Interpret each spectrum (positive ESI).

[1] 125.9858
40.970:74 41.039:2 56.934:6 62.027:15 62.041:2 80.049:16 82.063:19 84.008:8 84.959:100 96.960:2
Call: Likely inorganic or metal-containing ion. RT 3.3 min.

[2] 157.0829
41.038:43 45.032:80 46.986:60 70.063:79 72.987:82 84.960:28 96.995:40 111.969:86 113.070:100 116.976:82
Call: Likely inorganic or metal-containing ion. A better scan would help confirm this. RT 2.9 min.

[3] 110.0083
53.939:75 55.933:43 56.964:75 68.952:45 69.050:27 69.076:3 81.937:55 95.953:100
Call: Likely inorganic or metal-containing ion. RT 2.6 min.

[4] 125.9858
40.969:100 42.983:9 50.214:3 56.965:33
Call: Likely inorganic or metal-containing ion. A better scan would help confirm this. RT 3.1 min.

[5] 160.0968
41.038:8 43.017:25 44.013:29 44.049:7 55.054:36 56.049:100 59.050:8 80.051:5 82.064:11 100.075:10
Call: [M+H]+ of C7H13NO3, probably C2:0 N-Acyl 5-aminovaleric acid, CC(=O)NCCCCC(=O)O. Likely class: Fatty Acyls. RT 2.4 min.
Peak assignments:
  41.038 C3H5+
  43.017 C2H3O+
  44.013 CH2NO+
  44.049 C2H6N+
  55.054 C4H7+
  56.049 C3H6N+
  59.050 C3H7O+
  100.075 C5H10NO+ loss of C2H4O2
Candidates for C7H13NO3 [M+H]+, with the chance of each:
  75% C2:0 N-Acyl 5-aminovaleric acid, CC(=O)NCCCCC(=O)O
  25% not listed

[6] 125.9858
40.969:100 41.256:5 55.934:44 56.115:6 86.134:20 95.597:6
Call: Likely inorganic or metal-containing ion. RT 3.2 min.

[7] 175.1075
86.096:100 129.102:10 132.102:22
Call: Tentatively 2-(carbamoylamino)-3-methylpentanoic acid, CCC(C)C(NC(N)=O)C(=O)O or a related isomer (C7H14N2O3, [M+H]+). Likely class: Carboxylic acids and derivatives. RT 3.6 min.
Peak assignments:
  86.096 C5H12N+ loss of C2H3NO3
  129.102 C6H13N2O+ loss of CH2O2
  132.102 C6H14NO2+ loss of HNCO
Candidates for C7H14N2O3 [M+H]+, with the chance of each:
  40% 2-(carbamoylamino)-3-methylpentanoic acid, CCC(C)C(NC(N)=O)C(=O)O
  4% CC(C)CC(NC(N)=O)C(=O)O
  56% not listed

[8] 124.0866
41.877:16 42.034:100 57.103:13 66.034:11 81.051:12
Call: Ion C6H10N3+, likely [M+H]+ of C6H9N3; structure open. RT 4.5 min.
Peak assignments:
  42.034 C2H4N+ loss of C4H6N2
  66.034 C4H4N+ loss of C2H6N2
Candidates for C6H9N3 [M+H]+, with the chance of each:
  33% 2-amino-4,6-dimethylpyrimidine, Cc1cc(C)nc(N)n1
  15% 2,5-dimethylpyrimidin-4-amine, Cc1ncc(C)c(N)n1
  52% not listed

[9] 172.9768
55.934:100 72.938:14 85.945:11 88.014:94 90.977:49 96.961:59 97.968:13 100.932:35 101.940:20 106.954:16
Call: Likely inorganic or metal-containing ion. RT 2.6 min.

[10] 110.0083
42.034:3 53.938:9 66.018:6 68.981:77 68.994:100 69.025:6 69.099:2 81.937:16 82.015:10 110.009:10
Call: Ion formula probably CH4NO5+. Some main peaks are unassigned, so the spectrum may be mixed. RT 4.3 min.

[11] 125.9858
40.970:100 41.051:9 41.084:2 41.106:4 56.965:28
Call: Likely inorganic or metal-containing ion. A better scan would help confirm this. RT 4.6 min.

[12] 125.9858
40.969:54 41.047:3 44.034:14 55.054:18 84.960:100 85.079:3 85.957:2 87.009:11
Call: Likely inorganic or metal-containing ion. RT 2.8 min.

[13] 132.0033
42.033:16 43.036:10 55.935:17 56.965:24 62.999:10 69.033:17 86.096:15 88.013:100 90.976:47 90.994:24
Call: Likely inorganic or metal-containing ion. A better scan would help confirm this. RT 4.3 min.

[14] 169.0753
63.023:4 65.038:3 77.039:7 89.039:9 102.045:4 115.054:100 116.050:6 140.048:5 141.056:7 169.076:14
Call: [M+H]+ of C11H8N2; best candidate, uncertain: Norharman, c1ccc2c(c1)[nH]c1cnccc12. Likely class: Indoles and derivatives. RT 3.9 min.
Peak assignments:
  63.023 C5H3+
  77.039 C6H5+ loss of C5H4N2
  89.039 C7H5+ loss of C4H4N2
  115.054 C9H7+ loss of C2H2N2
  169.076 C11H9N2+ precursor
Candidates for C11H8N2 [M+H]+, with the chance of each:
  57% Norharman, c1ccc2c(c1)[nH]c1cnccc12
  5% 5-Carboline, c1ccc2c(c1)[nH]c1ccncc12
  38% not listed

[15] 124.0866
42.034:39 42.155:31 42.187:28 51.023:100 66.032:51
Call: Ion C6H10N3+, likely [M+H]+ of C6H9N3; structure open. RT 4.2 min.
Peak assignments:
  42.034 C2H4N+ loss of C4H6N2
  51.023 C4H3+ loss of C2H7N3
Candidates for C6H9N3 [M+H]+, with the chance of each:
  12% N-[(methyldiazenyl)methyl]but-3-en-1-yn-1-amine, C=CC#CNCN=NC
  8% Cyanomethine, Cc1cc(N)nc(C)n1
  5% 2-(methylideneamino)-2,3-dihydropyridin-5-amine, C=NC1CC=C(N)C=N1
  4% 4-(2-aminoethylideneamino)but-3-enenitrile, N#CCC=CN=CCN
  71% not listed

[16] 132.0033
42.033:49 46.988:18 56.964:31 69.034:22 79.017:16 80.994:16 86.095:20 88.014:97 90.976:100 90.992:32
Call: Likely inorganic or metal-containing ion. A better scan would help confirm this. RT 3.0 min.

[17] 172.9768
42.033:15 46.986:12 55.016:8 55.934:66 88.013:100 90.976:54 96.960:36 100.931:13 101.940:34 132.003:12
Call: Likely inorganic or metal-containing ion. RT 4.5 min.

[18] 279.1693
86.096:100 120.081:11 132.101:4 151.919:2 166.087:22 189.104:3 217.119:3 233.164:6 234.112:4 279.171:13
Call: Tentatively H-Leu-Phe-OH, CC(C)CC(N)C(=O)NC(Cc1ccccc1)C(=O)O or a related isomer (C15H22N2O3, [M+H]+). Likely class: Carboxylic acids and derivatives. A better scan would help confirm this. RT 4.2 min.
Peak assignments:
  86.096 C5H12N+
  120.081 C8H10N+
  166.087 C9H12NO2+
  233.164 C14H21N2O+ loss of CH2O2
  279.171 C15H23N2O3+ precursor
Candidates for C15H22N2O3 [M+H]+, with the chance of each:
  56% H-Leu-Phe-OH, CC(C)CC(N)C(=O)NC(Cc1ccccc1)C(=O)O
  44% not listed

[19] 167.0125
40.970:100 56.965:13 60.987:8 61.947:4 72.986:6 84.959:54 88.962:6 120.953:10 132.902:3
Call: Likely inorganic or metal-containing ion. RT 3.2 min.

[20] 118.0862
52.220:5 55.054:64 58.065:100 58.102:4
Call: Composition C5H12NO2+; not identified further. A better scan would help confirm this. RT 2.6 min.
Peak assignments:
  55.054 C4H7+ loss of CH5NO2
  58.065 C3H8N+ loss of C2H4O2

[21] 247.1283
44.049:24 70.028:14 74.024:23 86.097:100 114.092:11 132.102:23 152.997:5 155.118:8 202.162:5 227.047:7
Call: Ion C10H19N2O5+, likely [M+H]+ of C10H18N2O5; structure open. A better scan would help confirm this. RT 2.6 min.
Peak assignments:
  44.049 C2H6N+
  70.028 C3H4NO+
  74.024 C2H4NO2+
  86.097 C5H12N+
  132.102 C6H14NO2+
  155.118 C8H15N2O+ loss of C2H4O4
Candidates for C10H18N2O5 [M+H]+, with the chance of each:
  38% beta-Aspartylleucine, CC(C)CC(NC(=O)CC(N)C(=O)O)C(=O)O
  3% Asp-Ile, CCC(C)C(NC(=O)C(N)CC(=O)O)C(=O)O
  59% not listed

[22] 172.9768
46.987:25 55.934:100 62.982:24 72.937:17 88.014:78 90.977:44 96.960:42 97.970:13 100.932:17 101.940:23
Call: Likely inorganic or metal-containing ion. RT 3.3 min.

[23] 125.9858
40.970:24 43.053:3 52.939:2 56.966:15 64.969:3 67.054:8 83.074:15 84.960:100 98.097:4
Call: Likely inorganic or metal-containing ion. RT 4.1 min.

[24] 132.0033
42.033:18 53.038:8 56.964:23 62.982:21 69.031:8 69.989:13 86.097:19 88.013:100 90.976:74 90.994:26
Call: Probably not a sample metabolite as such: salt cluster ion, C3H4NO2Na2+. A better scan would help confirm this. RT 3.4 min.

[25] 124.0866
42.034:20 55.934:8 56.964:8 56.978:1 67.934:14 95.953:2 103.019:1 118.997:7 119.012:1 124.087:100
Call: Composition C6H10N3+; not identified further. A better scan would help confirm this. RT 4.3 min.

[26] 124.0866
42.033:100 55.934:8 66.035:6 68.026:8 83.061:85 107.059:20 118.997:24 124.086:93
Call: Composition C6H10N3+; not identified further. A better scan would help confirm this. RT 3.7 min.
Peak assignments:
  42.033 C2H4N+ loss of C4H6N2
  83.061 C4H7N2+ loss of C2H3N
  124.086 C6H10N3+ precursor

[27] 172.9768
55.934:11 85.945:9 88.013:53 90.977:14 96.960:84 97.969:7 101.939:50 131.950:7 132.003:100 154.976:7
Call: Likely inorganic or metal-containing ion. RT 4.0 min.

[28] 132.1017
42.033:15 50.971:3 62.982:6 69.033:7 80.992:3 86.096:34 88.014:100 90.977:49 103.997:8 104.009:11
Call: Composition C6H14NO2+; not identified further. Possibly formed in the source. Some main peaks are unassigned, so the spectrum may be mixed. RT 3.6 min.

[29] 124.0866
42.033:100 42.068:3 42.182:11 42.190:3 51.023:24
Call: Ion C6H10N3+, likely [M+H]+ of C6H9N3; structure open. RT 4.7 min.
Peak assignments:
  42.033 C2H4N+ loss of C4H6N2
  51.023 C4H3+ loss of C2H7N3
Candidates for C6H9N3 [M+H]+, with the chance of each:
  26% benzene-1,3,5-triamine, Nc1cc(N)cc(N)c1
  7% 2-amino-4,6-dimethylpyrimidine, Cc1cc(C)nc(N)n1
  4% 1,2,3,4-tetrahydrocyclopenta[c]pyrazol-4-amine, NC1C=CC2=C1CNN2
  63% not listed

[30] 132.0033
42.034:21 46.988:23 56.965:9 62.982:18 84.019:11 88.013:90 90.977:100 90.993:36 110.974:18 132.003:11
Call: Likely inorganic or metal-containing ion. A better scan would help confirm this. RT 3.9 min.

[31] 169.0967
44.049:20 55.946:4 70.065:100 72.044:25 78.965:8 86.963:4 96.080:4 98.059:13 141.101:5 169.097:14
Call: Ion C8H13N2O2+, likely [M+H]+ of C8H12N2O2; structure open. A better scan would help confirm this. RT 2.5 min.
Peak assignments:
  44.049 C2H6N+
  70.065 C4H8N+ loss of C4H5NO2
  72.044 C3H6NO+ loss of C5H7NO
  96.080 C6H10N+ loss of C2H3NO2
  98.059 C5H8NO+ loss of C3H5NO
  169.097 C8H13N2O2+ precursor
Candidates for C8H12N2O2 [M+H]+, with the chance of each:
  31% Cyclo(-Ala-Pro), CC1N=C(O)C2CCCN2C1=O
  5% CN1CC(=O)N2CCCC2C1=O
  64% not listed

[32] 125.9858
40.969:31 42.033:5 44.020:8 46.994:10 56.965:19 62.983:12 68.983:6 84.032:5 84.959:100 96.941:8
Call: Likely inorganic or metal-containing ion. RT 3.7 min.

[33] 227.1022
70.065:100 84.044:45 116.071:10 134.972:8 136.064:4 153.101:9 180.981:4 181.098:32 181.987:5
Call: Tentatively Cyclo(Pro-Glu), O=C(O)CCC1NC(=O)C2CCCN2C1=O or a related isomer (C10H14N2O4, [M+H]+). Likely class: Carboxylic acids and derivatives. RT 2.5 min.
Peak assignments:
  70.065 C4H8N+
  84.044 C4H6NO+
  116.071 C5H10NO2+
  153.101 C8H13N2O+ loss of C2H2O3
  181.098 C9H13N2O2+ loss of CH2O2
Candidates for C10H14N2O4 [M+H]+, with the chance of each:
  60% Cyclo(Pro-Glu), O=C(O)CCC1NC(=O)C2CCCN2C1=O
  4% CC(C(=O)O)N1CC(=O)N2CCCC2C1=O
  36% not listed

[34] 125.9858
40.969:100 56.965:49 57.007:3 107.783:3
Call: Likely inorganic or metal-containing ion. A better scan would help confirm this. RT 3.3 min.

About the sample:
Sample origin: Aspergillus section Flavi
Instrument: Agilent Quadrupole Time-of-Flight LC/MS
Sample: material: agar culture plugs; medium: Czapek yeast agar (CYA); extract: isopropanol:ethyl acetate (1:3) with 1% formic acid; time: 7 days
Dataset: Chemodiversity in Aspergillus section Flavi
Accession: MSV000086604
